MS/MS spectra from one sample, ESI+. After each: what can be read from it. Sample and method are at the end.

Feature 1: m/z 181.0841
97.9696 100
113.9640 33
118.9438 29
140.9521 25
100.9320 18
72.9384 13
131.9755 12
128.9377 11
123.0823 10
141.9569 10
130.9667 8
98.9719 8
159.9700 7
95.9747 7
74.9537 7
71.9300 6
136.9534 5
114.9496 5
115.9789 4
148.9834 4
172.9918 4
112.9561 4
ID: Reads as inorganic or metal-containing ion. Elutes at 13.4 min.

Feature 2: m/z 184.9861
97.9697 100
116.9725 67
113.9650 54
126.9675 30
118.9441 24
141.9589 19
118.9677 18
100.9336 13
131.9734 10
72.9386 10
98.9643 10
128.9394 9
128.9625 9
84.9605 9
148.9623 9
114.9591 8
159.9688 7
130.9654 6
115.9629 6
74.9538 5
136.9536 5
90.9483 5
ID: Reads as inorganic or metal-containing ion. Elutes at 13.3 min.

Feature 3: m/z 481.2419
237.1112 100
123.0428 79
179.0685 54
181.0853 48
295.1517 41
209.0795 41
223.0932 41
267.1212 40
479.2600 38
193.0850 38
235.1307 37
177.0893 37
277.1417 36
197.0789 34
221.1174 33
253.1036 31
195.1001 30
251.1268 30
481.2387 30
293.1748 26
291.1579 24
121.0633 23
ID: C23H38NaO9+; most likely C23H38O9 as [M+Na]+. No structure assigned. This scan alone may not settle the call. Elutes at 12.9 min.
Peak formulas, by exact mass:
121.0633 C6H10NaO+
177.0893 C9H14NaO2+
179.0685 C8H12NaO3+
181.0853 C8H14NaO3+
193.0850 C9H14NaO3+
195.1001 C9H16NaO3+
197.0789 C8H14NaO4+
221.1174 C11H18NaO3+
235.1307 C12H20NaO3+
251.1268 C12H20NaO4+
253.1036 C20H13+
267.1212 C12H20NaO5+
277.1417 C14H22NaO4+
291.1579 C15H24NaO4+
293.1748 C15H26NaO4+
481.2387 precursor

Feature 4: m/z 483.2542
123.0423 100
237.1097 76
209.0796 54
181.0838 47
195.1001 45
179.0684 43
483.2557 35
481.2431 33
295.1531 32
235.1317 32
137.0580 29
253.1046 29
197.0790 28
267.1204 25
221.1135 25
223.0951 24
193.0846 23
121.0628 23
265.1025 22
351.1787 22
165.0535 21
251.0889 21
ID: No annotation. Elutes at 13.0 min.

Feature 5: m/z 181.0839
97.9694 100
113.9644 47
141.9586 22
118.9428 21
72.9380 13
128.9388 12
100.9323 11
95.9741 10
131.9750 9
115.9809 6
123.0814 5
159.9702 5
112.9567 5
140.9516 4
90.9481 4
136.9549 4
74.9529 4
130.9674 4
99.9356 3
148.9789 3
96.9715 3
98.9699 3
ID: Reads as inorganic or metal-containing ion. Elutes at 13.3 min.

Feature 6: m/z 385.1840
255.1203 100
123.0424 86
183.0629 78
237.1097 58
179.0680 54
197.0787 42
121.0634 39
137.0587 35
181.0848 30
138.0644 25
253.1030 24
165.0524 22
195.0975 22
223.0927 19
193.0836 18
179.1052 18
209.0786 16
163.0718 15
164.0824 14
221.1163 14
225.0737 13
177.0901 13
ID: Best ion formula, uncertain: C17H30NaO8+. This scan alone may not settle the call. Elutes at 13.0 min.

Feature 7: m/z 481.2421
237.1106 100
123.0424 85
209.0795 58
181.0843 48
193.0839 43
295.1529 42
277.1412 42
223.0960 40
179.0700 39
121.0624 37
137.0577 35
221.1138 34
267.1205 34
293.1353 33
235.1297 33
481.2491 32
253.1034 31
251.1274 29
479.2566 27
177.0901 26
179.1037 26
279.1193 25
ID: C23H38NaO9+; most likely C23H38O9 as [M+Na]+. No structure assigned. This scan alone may not settle the call. Elutes at 12.8 min.
Peak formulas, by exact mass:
121.0624 C6H10NaO+
137.0577 C6H10NaO2+
177.0901 C9H14NaO2+
179.0700 C8H12NaO3+
181.0843 C8H14NaO3+
193.0839 C9H14NaO3+
223.0960 C10H16NaO4+
251.1274 C12H20NaO4+
253.1034 C20H13+
295.1529 C14H24NaO5+
481.2491 precursor

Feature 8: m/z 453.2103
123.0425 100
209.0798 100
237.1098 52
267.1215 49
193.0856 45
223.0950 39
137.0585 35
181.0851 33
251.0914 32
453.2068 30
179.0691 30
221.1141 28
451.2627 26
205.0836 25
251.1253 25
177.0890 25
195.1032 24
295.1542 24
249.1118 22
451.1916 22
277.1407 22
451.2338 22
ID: C21H34NaO9+; most likely C21H34O9 as [M+Na]+. No structure assigned. Elutes at 12.8 min.
Peak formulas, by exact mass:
137.0585 C6H10NaO2+
177.0890 C9H14NaO2+
179.0691 C8H12NaO3+
181.0851 C8H14NaO3+
193.0856 C9H14NaO3+
195.1032 C11H15O3+
223.0950 C10H16NaO4+
249.1118 C12H18NaO4+
251.0914 C11H16NaO5+
267.1215 C12H20NaO5+
295.1542 C14H24NaO5+

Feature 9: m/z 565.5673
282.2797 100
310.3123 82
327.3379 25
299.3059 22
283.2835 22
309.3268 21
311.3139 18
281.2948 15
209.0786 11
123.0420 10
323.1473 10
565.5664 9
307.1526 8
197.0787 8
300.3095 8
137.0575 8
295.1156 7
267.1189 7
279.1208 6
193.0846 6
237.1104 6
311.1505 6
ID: [M+H]+ of C36H72N2O2; probably N-[2-(hexadecanoylamino)ethyl]octadecanamide, CCCCCCCCCCCCCCCCCC(=O)NCCNC(=O)CCCCCCCCCCCCCCC or a near isomer. This scan alone may not settle the call. Elutes at 12.9 min.
Peak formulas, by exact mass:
282.2797 C18H36NO+
309.3268 C20H41N2+
310.3123 C20H40NO+
327.3379 C20H43N2O+
565.5664 precursor
Candidates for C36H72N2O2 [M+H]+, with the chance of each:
N-[2-(hexadecanoylamino)ethyl]octadecanamide, CCCCCCCCCCCCCCCCCC(=O)NCCNC(=O)CCCCCCCCCCCCCCC: 73%
not listed: 27%

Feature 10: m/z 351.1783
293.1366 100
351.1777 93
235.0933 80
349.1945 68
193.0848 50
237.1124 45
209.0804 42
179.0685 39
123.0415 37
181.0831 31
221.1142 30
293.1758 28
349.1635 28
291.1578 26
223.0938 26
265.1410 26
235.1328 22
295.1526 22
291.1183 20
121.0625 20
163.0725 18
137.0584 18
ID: Neutral losses: C2H4O2 to 291.1578. Elutes at 13.1 min.

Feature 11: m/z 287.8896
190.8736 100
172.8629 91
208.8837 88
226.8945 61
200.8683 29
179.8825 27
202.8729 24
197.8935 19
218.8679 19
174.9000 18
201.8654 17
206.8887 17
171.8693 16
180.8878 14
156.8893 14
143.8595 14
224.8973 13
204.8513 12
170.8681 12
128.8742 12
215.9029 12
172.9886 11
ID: Reads as inorganic or metal-containing ion. Elutes at 13.3 min.

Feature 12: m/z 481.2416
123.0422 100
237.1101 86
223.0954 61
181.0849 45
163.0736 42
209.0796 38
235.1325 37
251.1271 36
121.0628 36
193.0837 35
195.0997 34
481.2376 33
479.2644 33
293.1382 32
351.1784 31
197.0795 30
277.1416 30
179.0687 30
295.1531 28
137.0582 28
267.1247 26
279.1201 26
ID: C23H38NaO9+; most likely C23H38O9 as [M+Na]+. No structure assigned. This scan alone may not settle the call. Elutes at 12.9 min.
Peak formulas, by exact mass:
121.0628 C6H10NaO+
137.0582 C6H10NaO2+
163.0736 C8H12NaO2+
179.0687 C8H12NaO3+
181.0849 C8H14NaO3+
195.0997 C9H16NaO3+
197.0795 C8H14NaO4+
223.0954 C10H16NaO4+
235.1325 C12H20NaO3+
251.1271 C12H20NaO4+
267.1247 C14H19O5+
277.1416 C14H22NaO4+
293.1382 C14H22NaO5+
295.1531 C14H24NaO5+
351.1784 C17H28NaO6+

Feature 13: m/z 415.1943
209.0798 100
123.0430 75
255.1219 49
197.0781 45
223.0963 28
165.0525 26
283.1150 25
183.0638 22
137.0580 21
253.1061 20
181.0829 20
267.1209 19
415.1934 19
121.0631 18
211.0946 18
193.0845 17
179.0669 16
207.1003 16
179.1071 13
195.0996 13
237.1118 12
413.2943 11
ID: Best ion formula, uncertain: C18H32NaO9+. This ion alone may not settle the call. Elutes at 12.9 min.
Peak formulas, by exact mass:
121.0631 C6H10NaO+
137.0580 C6H10NaO2+
165.0525 C7H10NaO3+
179.1071 C11H15O2+
183.0638 C7H12NaO4+
193.0845 C9H14NaO3+
195.0996 C9H16NaO3+
207.1003 C10H16NaO3+
211.0946 C9H16NaO4+
223.0963 C10H16NaO4+
253.1061 C11H18NaO5+
255.1219 C11H20NaO5+
267.1209 C12H20NaO5+
415.1934 precursor

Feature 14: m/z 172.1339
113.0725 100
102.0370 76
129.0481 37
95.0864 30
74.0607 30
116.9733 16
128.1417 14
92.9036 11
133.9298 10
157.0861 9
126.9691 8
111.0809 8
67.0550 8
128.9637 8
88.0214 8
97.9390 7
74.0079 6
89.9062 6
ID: Fragments with one fitting formula: 113.0725 C5H9N2O+, 95.0864 C7H11+, 74.0607 C3H8NO+, 67.0550 C5H7+. Elutes at 13.2 min.

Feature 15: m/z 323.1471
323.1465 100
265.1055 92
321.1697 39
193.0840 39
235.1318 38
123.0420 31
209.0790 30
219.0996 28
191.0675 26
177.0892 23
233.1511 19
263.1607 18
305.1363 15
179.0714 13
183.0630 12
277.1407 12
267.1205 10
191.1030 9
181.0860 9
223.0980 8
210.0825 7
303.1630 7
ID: C15H24NaO6+; most likely C15H24O6 as [M+Na]+. No structure assigned. This scan alone may not settle the call. Elutes at 13.0 min.
Peak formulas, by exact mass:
177.0892 C9H14NaO2+
179.0714 C10H11O3+
183.0630 C7H12NaO4+
193.0840 C9H14NaO3+
219.0996 C11H16NaO3+
223.0980 C12H15O4+
235.1318 C12H20NaO3+ loss of C3H4O3
265.1055 C12H18NaO5+ loss of C3H6O
305.1363 C15H22NaO5+ loss of H2O
323.1465 precursor

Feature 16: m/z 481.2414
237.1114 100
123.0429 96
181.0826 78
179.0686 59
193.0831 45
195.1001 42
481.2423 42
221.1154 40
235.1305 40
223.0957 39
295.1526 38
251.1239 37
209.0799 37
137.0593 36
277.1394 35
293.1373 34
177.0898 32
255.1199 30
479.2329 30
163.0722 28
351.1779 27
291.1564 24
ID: C23H38NaO9+; most likely C23H38O9 as [M+Na]+. No structure assigned. This scan alone may not settle the call. Elutes at 12.8 min.
Peak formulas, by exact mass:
177.0898 C9H14NaO2+
179.0686 C8H12NaO3+
195.1001 C9H16NaO3+
221.1154 C11H18NaO3+
223.0957 C10H16NaO4+
255.1199 C20H15+
293.1373 C14H22NaO5+
295.1526 C14H24NaO5+
481.2423 precursor

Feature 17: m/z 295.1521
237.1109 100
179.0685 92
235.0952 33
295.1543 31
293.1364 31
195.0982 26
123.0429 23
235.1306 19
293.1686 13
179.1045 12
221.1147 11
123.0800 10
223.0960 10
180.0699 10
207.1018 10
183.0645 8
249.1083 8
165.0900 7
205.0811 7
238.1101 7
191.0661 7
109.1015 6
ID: Best ion formula, uncertain: C14H24NaO5+. Elutes at 13.1 min.
Peak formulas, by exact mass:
109.1015 C8H13+
165.0900 C8H14NaO2+
179.0685 C8H12NaO3+
179.1045 C9H16NaO2+
183.0645 C7H12NaO4+
223.0960 C10H16NaO4+ loss of C4H8O
235.0952 C11H16NaO4+ loss of C3H8O
295.1543 precursor
Candidates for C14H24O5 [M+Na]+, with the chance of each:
1,2-bis[(4S)-2,2-dimethyl-1,3-dioxolan-4-yl]but-3-en-2-ol, C=CC(O)(CC1COC(C)(C)O1)C1COC(C)(C)O1: 16%
not listed: 84%

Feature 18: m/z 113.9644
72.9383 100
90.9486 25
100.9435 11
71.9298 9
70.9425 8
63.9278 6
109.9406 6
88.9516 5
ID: Reads as inorganic or metal-containing ion. Elutes at 13.3 min.

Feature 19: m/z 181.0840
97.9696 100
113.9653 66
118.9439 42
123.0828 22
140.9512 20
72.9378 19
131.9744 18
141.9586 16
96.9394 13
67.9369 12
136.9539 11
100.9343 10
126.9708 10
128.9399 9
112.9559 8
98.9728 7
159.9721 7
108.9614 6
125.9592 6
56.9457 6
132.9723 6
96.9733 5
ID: Reads as inorganic or metal-containing ion. Elutes at 13.4 min.

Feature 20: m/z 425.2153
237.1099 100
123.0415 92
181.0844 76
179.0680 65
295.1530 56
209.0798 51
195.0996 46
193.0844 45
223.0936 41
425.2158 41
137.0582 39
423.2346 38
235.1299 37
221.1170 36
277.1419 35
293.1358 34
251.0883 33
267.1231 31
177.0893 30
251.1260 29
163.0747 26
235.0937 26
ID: C20H34NaO8+; most likely C20H34O8 as [M+Na]+. No structure assigned. Elutes at 13.0 min.
Peak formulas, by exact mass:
137.0582 C6H10NaO2+
163.0747 C8H12NaO2+
177.0893 C9H14NaO2+
179.0680 C8H12NaO3+
181.0844 C8H14NaO3+
193.0844 C9H14NaO3+
195.0996 C9H16NaO3+
221.1170 C11H18NaO3+
251.1260 C12H20NaO4+
277.1419 C14H22NaO4+
295.1530 C14H24NaO5+
425.2158 precursor

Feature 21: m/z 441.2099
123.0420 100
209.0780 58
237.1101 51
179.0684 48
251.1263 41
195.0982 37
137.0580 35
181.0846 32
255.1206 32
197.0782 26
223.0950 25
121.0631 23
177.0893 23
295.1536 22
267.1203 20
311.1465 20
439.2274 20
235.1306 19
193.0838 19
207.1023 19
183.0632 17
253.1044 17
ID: C20H34NaO9+; most likely C20H34O9 as [M+Na]+. No structure assigned. This scan alone may not settle the call. Elutes at 13.1 min.
Peak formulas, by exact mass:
121.0631 C6H10NaO+
137.0580 C6H10NaO2+
177.0893 C9H14NaO2+
179.0684 C8H12NaO3+
181.0846 C8H14NaO3+
183.0632 C7H12NaO4+
193.0838 C9H14NaO3+
207.1023 C12H15O3+
223.0950 C10H16NaO4+
251.1263 C12H20NaO4+
255.1206 C11H20NaO5+
295.1536 C14H24NaO5+

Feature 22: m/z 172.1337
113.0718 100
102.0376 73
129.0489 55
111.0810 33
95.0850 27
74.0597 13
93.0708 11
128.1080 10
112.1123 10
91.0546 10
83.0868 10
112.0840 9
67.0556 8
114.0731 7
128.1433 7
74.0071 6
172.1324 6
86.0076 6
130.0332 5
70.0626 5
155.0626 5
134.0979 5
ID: Best ion formula, uncertain: C9H18NO2+. The call may need more than this one scan. Some main peaks are unassigned, so the spectrum may be mixed. Elutes at 13.2 min.

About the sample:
Source given for the study: food metagenome
MS platform: maXis
Study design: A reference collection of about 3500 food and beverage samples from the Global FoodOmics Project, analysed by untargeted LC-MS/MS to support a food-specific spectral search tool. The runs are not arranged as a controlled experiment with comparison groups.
Material: food and beverage
Extract: ethanol
Method: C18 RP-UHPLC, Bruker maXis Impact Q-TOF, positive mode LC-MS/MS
Study: Global Foodomics dataset 3500
